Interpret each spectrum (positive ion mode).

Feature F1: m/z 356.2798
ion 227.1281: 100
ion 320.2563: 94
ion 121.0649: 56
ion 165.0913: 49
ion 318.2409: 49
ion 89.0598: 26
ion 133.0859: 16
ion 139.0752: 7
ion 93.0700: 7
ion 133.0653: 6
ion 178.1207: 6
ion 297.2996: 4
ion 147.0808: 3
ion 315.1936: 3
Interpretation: [M+NH4]+ of C20H34O4; best candidate, uncertain: CC(C)(C)CC(C)(C)c1ccc(OCCOCCOCCO)cc1. (p = 0.69). It comes off at 10.5 min.
Chance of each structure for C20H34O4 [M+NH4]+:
- CC(C)(C)CC(C)(C)c1ccc(OCCOCCOCCO)cc1 (0.69)
- CCCCCC(C)(C)c1ccc(OCCOCCOCCO)cc1 (0.03)
- other (0.28)
Assigned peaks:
- 93.0700 C7H9+
- 121.0649 C8H9O+
- 133.0653 C9H9O+
- 139.0752 C8H11O2+
- 165.0913 C10H13O2+ (loss of C10H25NO2)
- 227.1281 C12H19O4+ (loss of C8H19N)

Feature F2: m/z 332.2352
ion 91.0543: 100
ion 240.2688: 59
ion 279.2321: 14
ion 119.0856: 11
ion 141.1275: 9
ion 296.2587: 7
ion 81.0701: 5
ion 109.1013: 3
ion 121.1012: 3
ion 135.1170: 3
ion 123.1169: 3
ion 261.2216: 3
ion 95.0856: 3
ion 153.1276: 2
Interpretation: By mass alone: 141.1275 C9H17O+, 119.0856 C9H11+, 91.0543 C7H7+, 81.0701 C6H9+. Often a marker: 91.0543 (benzyl or tropylium); isomers are possible. Formula candidates: C17H35NO3P+, score 0.16. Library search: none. It comes off at 10.5 min.

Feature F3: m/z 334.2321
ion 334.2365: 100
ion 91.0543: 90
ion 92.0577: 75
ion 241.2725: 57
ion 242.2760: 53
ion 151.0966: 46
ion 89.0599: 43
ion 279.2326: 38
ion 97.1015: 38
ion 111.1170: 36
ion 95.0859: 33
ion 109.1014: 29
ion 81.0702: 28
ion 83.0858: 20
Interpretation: By mass alone: 151.0966 C6H15O4+, 111.1170 C8H15+, 109.1014 C8H13+, 97.1015 C7H13+, 95.0859 C7H11+, 91.0543 C7H7+, 89.0599 C4H9O2+, 83.0858 C6H11+, 81.0702 C6H9+. Often a marker: 91.0543 (benzyl or tropylium), 89.0599 (polyethylene glycol unit); isomers are possible. No formula scored well. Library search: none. It comes off at 10.5 min.

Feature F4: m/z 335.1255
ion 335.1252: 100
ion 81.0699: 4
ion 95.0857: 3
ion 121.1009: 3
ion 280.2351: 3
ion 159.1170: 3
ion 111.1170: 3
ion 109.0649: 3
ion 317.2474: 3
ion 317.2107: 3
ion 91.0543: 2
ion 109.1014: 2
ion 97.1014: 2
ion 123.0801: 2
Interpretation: [M+Na]+ of C19H20O4; probably Benzyl butyl phthalate, CCCCOC(=O)c1ccccc1C(=O)OCc1ccccc1 or a near isomer. Class: Benzene and substituted derivatives. This ion alone may not settle the call. (p = 0.87). It comes off at 10.5 min.
Assigned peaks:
- 81.0699 C6H9+
- 91.0543 C7H7+
- 95.0857 C7H11+
- 97.1014 C7H13+
- 109.0649 C7H9O+
- 109.1014 C8H13+
- 111.1170 C8H15+
- 121.1009 C9H13+
- 123.0801 C8H11O+
- 159.1170 C12H15+ (loss of C7H5NaO4)
- 335.1252 precursor

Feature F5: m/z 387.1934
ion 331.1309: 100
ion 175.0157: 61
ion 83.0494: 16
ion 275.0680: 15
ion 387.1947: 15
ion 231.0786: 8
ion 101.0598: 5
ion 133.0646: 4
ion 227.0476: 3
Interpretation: Neutral losses: C4H8 to 331.1309. Formula candidates: C19H32O6P+, score 0.54. Assuming C19H32O6P+: main product ions: 331.1309 C15H24O6P+, 275.0680 C11H16O6P+, 231.0786 C10H16O4P+, 175.0157 C6H8O4P+, 133.0646 C9H9O+, 101.0598 C5H9O2+, 83.0494 C5H7O+. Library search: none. It comes off at 10.6 min.

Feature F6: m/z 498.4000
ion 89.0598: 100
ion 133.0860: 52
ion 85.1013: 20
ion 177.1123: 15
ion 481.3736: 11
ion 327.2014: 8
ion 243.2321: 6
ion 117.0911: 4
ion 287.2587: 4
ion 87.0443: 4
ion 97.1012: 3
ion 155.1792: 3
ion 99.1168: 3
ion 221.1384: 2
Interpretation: Tentatively CCCCCCCCCCCOCCOCCOCCOCCOCCOCCOCCO or a related isomer (C25H52O8, [M+NH4]+). (p = 0.56). It comes off at 10.6 min.
Chance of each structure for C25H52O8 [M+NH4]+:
- CCCCCCCCCCCOCCOCCOCCOCCOCCOCCOCCO (0.56)
- other (0.44)
Assigned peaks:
- 85.1013 C6H13+
- 87.0443 C4H7O2+
- 89.0598 C4H9O2+
- 117.0911 C6H13O2+
- 133.0860 C6H13O3+
- 177.1123 C8H17O4+
- 243.2321 C15H31O2+
- 327.2014 C14H31O8+ (loss of C11H25N)
- 481.3736 C25H53O8+ (loss of NH3)

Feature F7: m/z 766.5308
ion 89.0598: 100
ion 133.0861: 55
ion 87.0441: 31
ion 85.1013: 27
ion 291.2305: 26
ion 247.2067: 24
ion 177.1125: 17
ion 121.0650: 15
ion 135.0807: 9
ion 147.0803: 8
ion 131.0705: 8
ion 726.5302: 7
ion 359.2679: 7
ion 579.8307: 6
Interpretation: Tentatively CCCCCCCCCc1ccc(OCCOCCOCCOCCOCCOCCOCCOCCOCCOCCOCCOCCO)cc1 or a related isomer (C39H72O13, [M+NH4]+). (p = 0.52). It comes off at 10.6 min.
Chance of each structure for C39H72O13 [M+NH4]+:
- CCCCCCCCCc1ccc(OCCOCCOCCOCCOCCOCCOCCOCCOCCOCCOCCOCCO)cc1 (0.33)
- CCCCCCC(C)(C)c1ccc(OCCOCCOCCOCCOCCOCCOCCOCCOCCOCCOCCOCCO)cc1 (0.04)
- other (0.63)
Assigned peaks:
- 85.1013 C6H13+
- 87.0441 C4H7O2+
- 89.0598 C4H9O2+
- 121.0650 C8H9O+
- 131.0705 C6H11O3+
- 133.0861 C6H13O3+
- 135.0807 C9H11O+
- 147.0803 C10H11O+
- 177.1125 C8H17O4+
- 247.2067 C17H27O+

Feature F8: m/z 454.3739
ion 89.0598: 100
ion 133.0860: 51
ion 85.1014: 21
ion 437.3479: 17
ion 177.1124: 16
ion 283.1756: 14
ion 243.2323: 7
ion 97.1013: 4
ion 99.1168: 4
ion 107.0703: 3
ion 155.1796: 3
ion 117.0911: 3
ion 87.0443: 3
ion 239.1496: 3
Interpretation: Tentatively CCCCCCCCCCCOCCOCCOCCOCCOCCOCCO or a related isomer (C23H48O7, [M+NH4]+). Class: Organooxygen compounds. (p = 0.66). It comes off at 10.6 min.
Chance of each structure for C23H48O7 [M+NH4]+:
- CCCCCCCCCCCOCCOCCOCCOCCOCCOCCO (0.66)
- other (0.34)
Assigned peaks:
- 85.1014 C6H13+
- 89.0598 C4H9O2+
- 133.0860 C6H13O3+
- 177.1124 C8H17O4+
- 243.2323 C15H31O2+
- 283.1756 C12H27O7+ (loss of C11H25N)
- 437.3479 C23H49O7+ (loss of NH3)

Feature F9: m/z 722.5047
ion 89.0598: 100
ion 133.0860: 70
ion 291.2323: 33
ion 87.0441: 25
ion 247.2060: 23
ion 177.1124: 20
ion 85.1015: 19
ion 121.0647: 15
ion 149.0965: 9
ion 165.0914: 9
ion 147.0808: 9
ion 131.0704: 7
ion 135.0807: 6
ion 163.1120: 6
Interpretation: Tentatively CCCCCCCCCc1ccc(OCCOCCOCCOCCOCCOCCOCCOCCOCCOCCOCCO)cc1 or a related isomer (C37H68O12, [M+NH4]+). Class: Phenol ethers. (p = 0.52). It comes off at 10.6 min.
Chance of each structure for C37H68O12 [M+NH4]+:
- CCCCCCCCCc1ccc(OCCOCCOCCOCCOCCOCCOCCOCCOCCOCCOCCO)cc1 (0.37)
- CCCCCCC(C)(C)c1ccc(OCCOCCOCCOCCOCCOCCOCCOCCOCCOCCOCCO)cc1 (0.11)
- CCC(C)CCC(CC)c1ccc(OCCOCCOCCOCCOCCOCCOCCOCCOCCOCCOCCO)cc1 (0.06)
- other (0.46)
Assigned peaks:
- 85.1015 C6H13+
- 87.0441 C4H7O2+
- 89.0598 C4H9O2+
- 121.0647 C8H9O+
- 131.0704 C6H11O3+
- 133.0860 C6H13O3+
- 135.0807 C9H11O+
- 147.0808 C10H11O+
- 149.0965 C10H13O+
- 163.1120 C11H15O+
- 165.0914 C10H13O2+
- 177.1124 C8H17O4+
- 247.2060 C17H27O+
- 291.2323 C19H31O2+

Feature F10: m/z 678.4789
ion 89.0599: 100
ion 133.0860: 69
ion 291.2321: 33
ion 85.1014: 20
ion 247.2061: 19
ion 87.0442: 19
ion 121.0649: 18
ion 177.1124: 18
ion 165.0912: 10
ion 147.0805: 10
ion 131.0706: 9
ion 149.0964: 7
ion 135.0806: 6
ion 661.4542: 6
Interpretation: Tentatively CCCCCCCCCc1ccc(OCCOCCOCCOCCOCCOCCOCCOCCOCCOCCO)cc1 or a related isomer (C35H64O11, [M+NH4]+). (p = 0.52). It comes off at 10.7 min.
Chance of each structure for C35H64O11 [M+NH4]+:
- CCCCCCCCCc1ccc(OCCOCCOCCOCCOCCOCCOCCOCCOCCOCCO)cc1 (0.18)
- CCCCCCC(C)(C)c1ccc(OCCOCCOCCOCCOCCOCCOCCOCCOCCOCCO)cc1 (0.14)
- CC(C)CC(C)CC(C)c1ccc(OCCOCCOCCOCCOCCOCCOCCOCCOCCOCCO)cc1 (0.06)
- other (0.62)
Assigned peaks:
- 85.1014 C6H13+
- 87.0442 C4H7O2+
- 89.0599 C4H9O2+
- 121.0649 C8H9O+
- 131.0706 C6H11O3+
- 133.0860 C6H13O3+
- 135.0806 C9H11O+
- 147.0805 C10H11O+
- 149.0964 C10H13O+
- 165.0912 C10H13O2+
- 177.1124 C8H17O4+
- 247.2061 C17H27O+
- 291.2321 C19H31O2+
- 661.4542 C35H65O11+ (loss of NH3)

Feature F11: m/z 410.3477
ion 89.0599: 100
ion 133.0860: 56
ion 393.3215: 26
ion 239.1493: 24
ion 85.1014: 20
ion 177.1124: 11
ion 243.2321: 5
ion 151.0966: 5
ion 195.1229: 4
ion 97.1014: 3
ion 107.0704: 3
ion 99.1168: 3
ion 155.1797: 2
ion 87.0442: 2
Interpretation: Tentatively 2-[2-[2-[2-(2-undecoxyethoxy)ethoxy]ethoxy]ethoxy]ethanol, CCCCCCCCCCCOCCOCCOCCOCCOCCO or a related isomer (C21H44O6, [M+NH4]+). Class: Organooxygen compounds. (p = 0.66). It comes off at 10.7 min.
Chance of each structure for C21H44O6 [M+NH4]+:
- 2-[2-[2-[2-(2-undecoxyethoxy)ethoxy]ethoxy]ethoxy]ethanol, CCCCCCCCCCCOCCOCCOCCOCCOCCO (0.66)
- CC(C)CCCCCCCCOCCOCCOCCOCCOCCO (0.05)
- other (0.29)
Assigned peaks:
- 85.1014 C6H13+
- 151.0966 C6H15O4+
- 239.1493 C10H23O6+ (loss of C11H25N)
- 393.3215 C21H45O6+ (loss of NH3)

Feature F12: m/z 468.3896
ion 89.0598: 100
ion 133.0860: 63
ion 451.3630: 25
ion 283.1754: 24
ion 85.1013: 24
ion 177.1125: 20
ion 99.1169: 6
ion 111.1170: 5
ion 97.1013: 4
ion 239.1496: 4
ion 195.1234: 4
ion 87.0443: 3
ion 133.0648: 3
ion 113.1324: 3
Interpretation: C24H54NO7+; most likely C24H50O7 as [M+NH4]+. No structure assigned. Class: Organooxygen compounds. (p = 0.82). It comes off at 10.7 min.
Chance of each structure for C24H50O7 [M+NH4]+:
- Hexaethylene glycol monododecyl ether, CCCCCCCCCCCCOCCOCCOCCOCCOCCOCCO (0.38)
- CCCCCCCCCCC(C)OCCOCCOCCOCCOCCOCCO (in silico) (0.05)
- other (0.57)
Assigned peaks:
- 85.1013 C6H13+
- 99.1169 C7H15+
- 111.1170 C8H15+
- 283.1754 C12H27O7+ (loss of C12H27N)
- 451.3630 C24H51O7+ (loss of NH3)

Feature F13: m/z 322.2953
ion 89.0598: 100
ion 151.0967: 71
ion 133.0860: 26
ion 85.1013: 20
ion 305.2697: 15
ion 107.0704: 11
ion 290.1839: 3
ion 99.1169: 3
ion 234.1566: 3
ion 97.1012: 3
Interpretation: Tentatively 2-[2-(2-undecoxyethoxy)ethoxy]ethanol, CCCCCCCCCCCOCCOCCOCCO or a related isomer (C17H36O4, [M+NH4]+). Class: Organooxygen compounds. (p = 0.69). It comes off at 10.7 min.
Chance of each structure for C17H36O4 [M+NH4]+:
- 2-[2-(2-undecoxyethoxy)ethoxy]ethanol, CCCCCCCCCCCOCCOCCOCCO (0.69)
- 2-[2-[2-(9-methyldecoxy)ethoxy]ethoxy]ethanol, CC(C)CCCCCCCCOCCOCCOCCO (0.07)
- other (0.24)
Assigned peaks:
- 85.1013 C6H13+
- 107.0704 C4H11O3+
- 151.0967 C6H15O4+ (loss of C11H25N)
- 305.2697 C17H37O4+ (loss of NH3)

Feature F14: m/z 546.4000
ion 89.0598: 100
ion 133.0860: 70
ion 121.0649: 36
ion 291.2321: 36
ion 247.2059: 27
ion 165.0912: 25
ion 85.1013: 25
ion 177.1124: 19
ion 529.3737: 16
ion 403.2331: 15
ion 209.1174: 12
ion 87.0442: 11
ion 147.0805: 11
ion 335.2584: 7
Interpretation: Tentatively CCCCCCCCCc1ccc(OCCOCCOCCOCCOCCOCCOCCO)cc1 or a related isomer (C29H52O8, [M+NH4]+). Class: Benzene and substituted derivatives. (p = 0.52). It comes off at 10.7 min.
Chance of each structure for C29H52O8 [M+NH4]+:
- CCCCCCCCCc1ccc(OCCOCCOCCOCCOCCOCCOCCO)cc1 (0.22)
- CCCCCCC(C)(C)c1ccc(OCCOCCOCCOCCOCCOCCOCCO)cc1 (0.18)
- other (0.60)
Assigned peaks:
- 85.1013 C6H13+
- 87.0442 C4H7O2+
- 121.0649 C8H9O+
- 147.0805 C10H11O+
- 165.0912 C10H13O2+
- 209.1174 C12H17O3+
- 247.2059 C17H27O+
- 291.2321 C19H31O2+
- 403.2331 C20H35O8+ (loss of C9H21N)
- 529.3737 C29H53O8+ (loss of NH3)

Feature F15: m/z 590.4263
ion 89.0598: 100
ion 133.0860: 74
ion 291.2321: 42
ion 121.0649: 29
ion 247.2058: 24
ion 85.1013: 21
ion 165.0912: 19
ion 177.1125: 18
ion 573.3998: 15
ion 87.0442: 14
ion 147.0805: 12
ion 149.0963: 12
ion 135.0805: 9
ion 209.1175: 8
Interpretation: Tentatively CCCCCCCCCc1ccc(OCCOCCOCCOCCOCCOCCOCCOCCO)cc1 or a related isomer (C31H56O9, [M+NH4]+). Class: Phenol ethers. (p = 0.52). It comes off at 10.7 min.
Chance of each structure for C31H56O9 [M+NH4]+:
- CCCCCCCCCc1ccc(OCCOCCOCCOCCOCCOCCOCCOCCO)cc1 (0.30)
- CCCCCCC(C)(C)c1ccc(OCCOCCOCCOCCOCCOCCOCCOCCO)cc1 (0.20)
- other (0.50)
Assigned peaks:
- 85.1013 C6H13+
- 87.0442 C4H7O2+
- 121.0649 C8H9O+
- 135.0805 C9H11O+
- 147.0805 C10H11O+
- 149.0963 C10H13O+
- 165.0912 C10H13O2+
- 209.1175 C12H17O3+
- 247.2058 C17H27O+
- 291.2321 C19H31O2+
- 573.3998 C31H57O9+ (loss of NH3)

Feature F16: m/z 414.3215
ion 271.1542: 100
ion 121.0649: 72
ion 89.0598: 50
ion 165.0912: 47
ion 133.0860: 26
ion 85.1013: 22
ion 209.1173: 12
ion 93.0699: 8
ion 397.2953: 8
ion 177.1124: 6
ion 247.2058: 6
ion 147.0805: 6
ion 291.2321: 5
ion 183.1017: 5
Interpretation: C23H44NO5+; most likely C23H40O5 as [M+NH4]+. No structure assigned. (p = 1.00). It comes off at 10.7 min.
Chance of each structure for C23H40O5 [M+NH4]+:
- CCCCCCC(C)(C)c1ccc(OCCOCCOCCOCCO)cc1 (0.30)
- other (0.70)
Assigned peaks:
- 85.1013 C6H13+
- 93.0699 C7H9+
- 121.0649 C8H9O+
- 147.0805 C10H11O+
- 165.0912 C10H13O2+
- 183.1017 C10H15O3+
- 209.1173 C12H17O3+
- 271.1542 C14H23O5+ (loss of C9H21N)
- 397.2953 C23H41O5+ (loss of NH3)

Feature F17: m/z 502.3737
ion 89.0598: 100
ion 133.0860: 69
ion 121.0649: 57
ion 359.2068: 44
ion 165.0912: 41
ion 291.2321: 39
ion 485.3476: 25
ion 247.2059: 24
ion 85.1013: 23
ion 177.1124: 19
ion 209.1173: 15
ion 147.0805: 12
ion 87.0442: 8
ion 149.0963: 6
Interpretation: Tentatively CCCCCCCCCc1ccc(OCCOCCOCCOCCOCCOCCO)cc1 or a related isomer (C27H48O7, [M+NH4]+). Class: Benzene and substituted derivatives. (p = 0.51). It comes off at 10.7 min.
Chance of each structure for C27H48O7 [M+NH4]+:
- CCCCCCC(C)(C)c1ccc(OCCOCCOCCOCCOCCOCCO)cc1 (0.21)
- CCCCCCCCCc1ccc(OCCOCCOCCOCCOCCOCCO)cc1 (0.14)
- other (0.65)
Assigned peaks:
- 85.1013 C6H13+
- 87.0442 C4H7O2+
- 121.0649 C8H9O+
- 147.0805 C10H11O+
- 149.0963 C10H13O+
- 165.0912 C10H13O2+
- 209.1173 C12H17O3+
- 247.2059 C17H27O+
- 359.2068 C18H31O7+ (loss of C9H21N)
- 485.3476 C27H49O7+ (loss of NH3)

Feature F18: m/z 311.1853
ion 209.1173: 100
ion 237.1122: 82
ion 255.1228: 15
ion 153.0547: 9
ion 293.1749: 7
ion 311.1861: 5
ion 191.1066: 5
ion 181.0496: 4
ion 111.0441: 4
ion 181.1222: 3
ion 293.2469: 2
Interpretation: C17H27O5+; most likely C17H26O5 as [M+H]+. No structure assigned. (p = 0.83). It comes off at 10.7 min.
Assigned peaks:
- 111.0441 C6H7O2+
- 153.0547 C8H9O3+ (loss of C9H18O2)
- 181.0496 C9H9O4+ (loss of C8H18O)
- 191.1066 C12H15O2+ (loss of C5H12O3)
- 209.1173 C12H17O3+ (loss of C5H10O2)
- 237.1122 C13H17O4+ (loss of C4H10O)
- 255.1228 C13H19O5+ (loss of C4H8)
- 293.1749 C17H25O4+ (loss of H2O)
- 311.1861 precursor

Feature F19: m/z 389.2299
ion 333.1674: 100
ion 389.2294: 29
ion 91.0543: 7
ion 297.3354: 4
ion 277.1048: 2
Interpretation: Tentative composition C21H34NaO5+. (p = 0.52). It comes off at 10.7 min.
Assigned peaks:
- 91.0543 C7H7+
- 333.1674 C17H26NaO5+ (loss of C4H8)
- 389.2294 precursor

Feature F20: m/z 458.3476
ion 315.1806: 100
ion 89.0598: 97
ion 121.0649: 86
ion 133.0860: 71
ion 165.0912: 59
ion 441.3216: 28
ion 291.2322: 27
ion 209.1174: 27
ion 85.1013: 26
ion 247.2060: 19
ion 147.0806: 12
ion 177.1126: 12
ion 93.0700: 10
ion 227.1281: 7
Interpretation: Tentatively CCCCCCCCCc1ccc(OCCOCCOCCOCCOCCO)cc1 or a related isomer (C25H44O6, [M+NH4]+). (p = 0.51). It comes off at 10.7 min.
Chance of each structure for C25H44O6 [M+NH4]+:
- CCCCCCC(C)(C)c1ccc(OCCOCCOCCOCCOCCO)cc1 (0.28)
- CCCCCCCCCc1ccc(OCCOCCOCCOCCOCCO)cc1 (0.14)
- other (0.58)
Assigned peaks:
- 85.1013 C6H13+
- 93.0700 C7H9+
- 121.0649 C8H9O+
- 147.0806 C10H11O+
- 165.0912 C10H13O2+
- 209.1174 C12H17O3+
- 227.1281 C12H19O4+
- 247.2060 C17H27O+
- 315.1806 C16H27O6+ (loss of C9H21N)
- 441.3216 C25H45O6+ (loss of NH3)

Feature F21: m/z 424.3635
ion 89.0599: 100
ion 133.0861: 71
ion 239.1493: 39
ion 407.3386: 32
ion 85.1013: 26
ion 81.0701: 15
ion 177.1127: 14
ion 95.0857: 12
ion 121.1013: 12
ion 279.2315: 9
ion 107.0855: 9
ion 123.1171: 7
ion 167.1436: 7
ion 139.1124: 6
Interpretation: [M+NH4]+ of C22H46O6; probably Laureth-5, CCCCCCCCCCCCOCCOCCOCCOCCOCCO or a near isomer. Class: Organooxygen compounds. (p = 0.78). It comes off at 10.8 min.
Chance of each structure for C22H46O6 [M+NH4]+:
- Laureth-5, CCCCCCCCCCCCOCCOCCOCCOCCOCCO (0.78)
- other (0.22)
Assigned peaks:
- 81.0701 C6H9+
- 85.1013 C6H13+
- 95.0857 C7H11+
- 107.0855 C8H11+
- 121.1013 C9H13+
- 123.1171 C9H15+
- 139.1124 C9H15O+
- 167.1436 C11H19O+
- 239.1493 C10H23O6+ (loss of C12H27N)

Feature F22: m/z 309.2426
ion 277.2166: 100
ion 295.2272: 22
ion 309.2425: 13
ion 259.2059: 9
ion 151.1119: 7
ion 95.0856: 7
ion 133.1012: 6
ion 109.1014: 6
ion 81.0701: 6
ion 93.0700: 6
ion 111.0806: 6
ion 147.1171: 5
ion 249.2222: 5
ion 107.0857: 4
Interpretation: A weak lead: FA 18:3;O methyl ester, C19H32O3, [M+H]+. (p = 0.70). It comes off at 10.8 min.
Assigned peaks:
- 81.0701 C6H9+
- 93.0700 C7H9+
- 95.0856 C7H11+
- 107.0857 C8H11+
- 109.1014 C8H13+
- 111.0806 C7H11O+ (loss of C12H22O2)
- 133.1012 C10H13+ (loss of C9H20O3)
- 147.1171 C11H15+ (loss of C8H18O3)
- 151.1119 C10H15O+ (loss of C9H18O2)
- 249.2222 C17H29O+ (loss of C2H4O2)
- 259.2059 C18H27O+ (loss of CH6O2)
- 277.2166 C18H29O2+ (loss of CH4O)
- 295.2272 C18H31O3+ (loss of CH2)
- 309.2425 precursor

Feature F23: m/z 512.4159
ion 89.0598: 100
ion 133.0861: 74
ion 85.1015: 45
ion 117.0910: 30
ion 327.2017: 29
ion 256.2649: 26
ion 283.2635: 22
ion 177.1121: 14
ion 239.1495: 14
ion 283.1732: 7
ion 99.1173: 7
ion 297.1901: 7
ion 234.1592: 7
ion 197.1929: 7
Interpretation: Tentatively Dodecylheptaglycol, CCCCCCCCCCCCOCCOCCOCCOCCOCCOCCOCCO or a related isomer (C26H54O8, [M+NH4]+). Class: Organooxygen compounds. (p = 0.66). It comes off at 10.8 min.
Chance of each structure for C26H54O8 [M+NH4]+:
- Dodecylheptaglycol, CCCCCCCCCCCCOCCOCCOCCOCCOCCOCCOCCO (0.66)
- other (0.34)
Assigned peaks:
- 85.1015 C6H13+
- 89.0598 C4H9O2+
- 99.1173 C7H15+
- 117.0910 C6H13O2+
- 133.0861 C6H13O3+
- 177.1121 C8H17O4+
- 239.1495 C10H23O6+
- 327.2017 C14H31O8+ (loss of C12H27N)

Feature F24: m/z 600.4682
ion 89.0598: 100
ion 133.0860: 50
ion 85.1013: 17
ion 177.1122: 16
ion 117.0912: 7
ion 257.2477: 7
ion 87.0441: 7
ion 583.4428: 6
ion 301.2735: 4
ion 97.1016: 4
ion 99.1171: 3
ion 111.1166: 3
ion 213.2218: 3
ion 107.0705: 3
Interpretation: Tentatively CCCCCCCCCCOCC(C)OCC(C)OCCOCCOCCOCCOCCOCCOCCO or a related isomer (C30H62O10, [M+NH4]+). Class: Organooxygen compounds. (p = 0.50). It comes off at 10.9 min.
Chance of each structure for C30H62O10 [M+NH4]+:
- CCCCCCCCCCOCC(C)OCC(C)OCCOCCOCCOCCOCCOCCOCCO (0.50)
- Polidocanol, CCCCCCCCCCCCOCCOCCOCCOCCOCCOCCOCCOCCOCCO (0.03)
- other (0.47)
Assigned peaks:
- 85.1013 C6H13+
- 87.0441 C4H7O2+
- 89.0598 C4H9O2+
- 117.0912 C6H13O2+
- 133.0860 C6H13O3+
- 177.1122 C8H17O4+
- 257.2477 C16H33O2+
- 583.4428 C30H63O10+ (loss of NH3)

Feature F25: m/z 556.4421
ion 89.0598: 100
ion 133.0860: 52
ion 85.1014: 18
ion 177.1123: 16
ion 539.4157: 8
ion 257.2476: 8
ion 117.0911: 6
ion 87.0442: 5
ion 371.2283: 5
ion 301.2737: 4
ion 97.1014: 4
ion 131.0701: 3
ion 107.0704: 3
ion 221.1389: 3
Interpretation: Tentatively Octaethylene glycol monododecyl ether, CCCCCCCCCCCCOCCOCCOCCOCCOCCOCCOCCOCCO or a related isomer (C28H58O9, [M+NH4]+). Class: Organooxygen compounds. (p = 0.58). It comes off at 10.9 min.
Chance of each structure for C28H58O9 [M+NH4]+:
- Octaethylene glycol monododecyl ether, CCCCCCCCCCCCOCCOCCOCCOCCOCCOCCOCCOCCO (0.58)
- other (0.42)
Assigned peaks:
- 85.1014 C6H13+
- 87.0442 C4H7O2+
- 89.0598 C4H9O2+
- 117.0911 C6H13O2+
- 133.0860 C6H13O3+
- 177.1123 C8H17O4+
- 257.2476 C16H33O2+
- 301.2737 C18H37O3+
- 371.2283 C16H35O9+ (loss of C12H27N)
- 539.4157 C28H59O9+ (loss of NH3)

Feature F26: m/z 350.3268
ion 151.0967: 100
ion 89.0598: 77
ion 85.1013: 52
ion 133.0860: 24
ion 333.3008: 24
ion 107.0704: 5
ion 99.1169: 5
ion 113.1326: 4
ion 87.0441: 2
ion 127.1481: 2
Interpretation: Tentatively 2-[2-(2-tridecoxyethoxy)ethoxy]ethanol, CCCCCCCCCCCCCOCCOCCOCCO or a related isomer (C19H40O4, [M+NH4]+). Class: Organooxygen compounds. (p = 0.57). It comes off at 10.9 min.
Chance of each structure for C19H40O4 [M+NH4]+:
- 2-[2-(2-tridecoxyethoxy)ethoxy]ethanol, CCCCCCCCCCCCCOCCOCCOCCO (0.57)
- other (0.43)
Assigned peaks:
- 85.1013 C6H13+
- 99.1169 C7H15+
- 107.0704 C4H11O3+
- 151.0967 C6H15O4+ (loss of C13H29N)
- 333.3008 C19H41O4+ (loss of NH3)

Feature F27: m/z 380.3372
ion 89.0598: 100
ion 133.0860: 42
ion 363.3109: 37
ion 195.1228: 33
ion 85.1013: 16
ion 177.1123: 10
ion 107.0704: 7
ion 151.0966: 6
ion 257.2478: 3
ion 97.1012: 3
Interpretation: [M+NH4]+ of C20H42O5; probably 3,6,9,12-Tetraoxatetracosan-1-ol, CCCCCCCCCCCCOCCOCCOCCOCCO or a near isomer. Class: Organooxygen compounds. (p = 0.83). It comes off at 10.9 min.
Chance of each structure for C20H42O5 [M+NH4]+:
- 3,6,9,12-Tetraoxatetracosan-1-ol, CCCCCCCCCCCCOCCOCCOCCOCCO (0.83)
- 2-[2-[2-[2-(3-methylundecoxy)ethoxy]ethoxy]ethoxy]ethanol, CCCCCCCCC(C)CCOCCOCCOCCOCCO (0.06)
- other (0.11)
Assigned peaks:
- 85.1013 C6H13+
- 107.0704 C4H11O3+
- 151.0966 C6H15O4+
- 195.1228 C8H19O5+ (loss of C12H27N)
- 363.3109 C20H43O5+ (loss of NH3)

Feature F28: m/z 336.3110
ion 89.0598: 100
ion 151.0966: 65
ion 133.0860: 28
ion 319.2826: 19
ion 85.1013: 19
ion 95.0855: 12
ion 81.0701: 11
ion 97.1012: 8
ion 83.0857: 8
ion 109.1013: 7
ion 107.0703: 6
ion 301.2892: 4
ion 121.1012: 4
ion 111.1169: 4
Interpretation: [M+NH4]+ of C18H38O4; probably Triethylene Glycol Monododecyl Ether, CCCCCCCCCCCCOCCOCCOCCO or a near isomer. Class: Organooxygen compounds. (p = 0.70). It comes off at 10.9 min.
Chance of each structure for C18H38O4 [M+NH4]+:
- Triethylene Glycol Monododecyl Ether, CCCCCCCCCCCCOCCOCCOCCO (0.70)
- 2-[2-[2-(10-methylundecoxy)ethoxy]ethoxy]ethanol, CC(C)CCCCCCCCCOCCOCCOCCO (0.06)
- 2-[2-[2-(3-methylundecoxy)ethoxy]ethoxy]ethanol, CCCCCCCCC(C)CCOCCOCCOCCO (0.05)
- 2-[2-[2-(9-methylundecoxy)ethoxy]ethoxy]ethanol, CCC(C)CCCCCCCCOCCOCCOCCO (0.04)
- 2-[2-[2-(5-methylundecoxy)ethoxy]ethoxy]ethanol, CCCCCCC(C)CCCCOCCOCCOCCO (0.03)
- other (0.12)
Assigned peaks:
- 81.0701 C6H9+
- 83.0857 C6H11+
- 85.1013 C6H13+
- 95.0855 C7H11+
- 97.1012 C7H13+
- 107.0703 C4H11O3+
- 109.1013 C8H13+
- 151.0966 C6H15O4+ (loss of C12H27N)

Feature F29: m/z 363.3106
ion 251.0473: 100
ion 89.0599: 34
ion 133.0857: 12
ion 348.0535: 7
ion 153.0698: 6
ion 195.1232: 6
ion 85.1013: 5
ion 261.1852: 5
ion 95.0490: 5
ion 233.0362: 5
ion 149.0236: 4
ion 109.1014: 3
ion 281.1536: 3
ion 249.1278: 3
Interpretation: Ion formula C20H43O5+; adduct and structure open. It comes off at 11.0 min.

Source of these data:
Source given for the study: environmental samples
Acquired on: Q Exactive
Study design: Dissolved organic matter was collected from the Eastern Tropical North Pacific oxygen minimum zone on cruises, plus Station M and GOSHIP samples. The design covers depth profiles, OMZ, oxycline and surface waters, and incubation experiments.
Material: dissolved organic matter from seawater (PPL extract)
Extract: solid phase extraction (PPL), methanol
Method: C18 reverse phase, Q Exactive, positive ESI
Title: Lab ETNP 2017 and 2018
Repository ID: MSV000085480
